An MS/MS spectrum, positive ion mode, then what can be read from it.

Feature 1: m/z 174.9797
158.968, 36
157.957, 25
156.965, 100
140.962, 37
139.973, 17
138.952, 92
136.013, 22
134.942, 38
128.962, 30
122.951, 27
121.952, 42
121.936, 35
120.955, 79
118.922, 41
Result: Reads as inorganic or metal-containing ion. A better scan would help confirm this. (p = 0.60). Retention 3.0 min.

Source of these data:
Listed for the study as a whole: Acropora, Porites
Mass spectrometer: maXis
This injection: extract: 70% methanol; material: coral or algae tissue disc; transect sample: B; method: maXis qTOF positive mode; setting: Starbuck island
Title: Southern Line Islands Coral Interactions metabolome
